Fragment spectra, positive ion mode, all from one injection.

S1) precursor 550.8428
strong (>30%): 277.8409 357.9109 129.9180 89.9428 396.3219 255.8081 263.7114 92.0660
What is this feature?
Reads as inorganic or metal-containing ion. tR 29.7 min. Energy setting: 21.

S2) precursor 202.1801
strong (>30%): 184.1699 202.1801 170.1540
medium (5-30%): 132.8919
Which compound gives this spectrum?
Likely formula C11H23NO2 ([M+H]+, ion C11H24NO2+). tR 29.7 min. Energy setting: 21.
Peak formulas, by exact mass: 202.1801: C11H24NO2+ precursor; 184.1699: C11H22NO+; 170.1540: C10H20NO+

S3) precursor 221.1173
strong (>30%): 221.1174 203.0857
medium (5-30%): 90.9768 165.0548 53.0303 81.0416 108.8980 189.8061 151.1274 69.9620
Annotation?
Tentative composition C13H17O3+. May be an in-source fragment. tR 29.7 min. Energy setting: 21.

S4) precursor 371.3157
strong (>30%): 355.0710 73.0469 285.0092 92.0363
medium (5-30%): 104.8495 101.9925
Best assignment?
Reads as siloxane background ion. tR 29.7 min. Energy setting: 21.

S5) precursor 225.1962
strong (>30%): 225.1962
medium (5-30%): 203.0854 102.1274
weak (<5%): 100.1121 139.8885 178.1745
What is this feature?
Tentative composition C13H25N2O+. tR 29.7 min. Energy setting: 21.

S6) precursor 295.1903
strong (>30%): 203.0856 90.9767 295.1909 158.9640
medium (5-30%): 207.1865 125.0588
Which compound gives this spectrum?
Tentative composition C17H27O4+. This ion alone may not settle the call. Some main peaks are unassigned, so the spectrum may be mixed. The spectrum may be mixed. tR 29.6 min. Energy setting: 21.

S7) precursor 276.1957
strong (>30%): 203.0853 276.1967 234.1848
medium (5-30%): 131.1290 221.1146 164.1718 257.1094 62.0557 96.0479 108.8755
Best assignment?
Composition C17H26NO2+; not identified further. This scan alone may not settle the call. Some main peaks are unassigned, so the spectrum may be mixed. tR 29.7 min. Energy setting: 21.

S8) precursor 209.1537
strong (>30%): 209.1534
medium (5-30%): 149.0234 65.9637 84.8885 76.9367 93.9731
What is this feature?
Tentative composition C13H21O2+. The spectrum may be mixed. tR 29.6 min. Energy setting: 21.

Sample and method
Source: Homo sapiens; human cytomegalovirus
Instrument: Thermo Orbitrap Exploris 240
Treatment: HCMV infection with vehicle (water)
Method: positive mode, reversed phase C18
Time: 72 hours post infection
Strain: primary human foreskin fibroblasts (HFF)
Material: cultured primary fibroblast cells
This injection: dna synthesis inhibtor: H20 Time
Dataset: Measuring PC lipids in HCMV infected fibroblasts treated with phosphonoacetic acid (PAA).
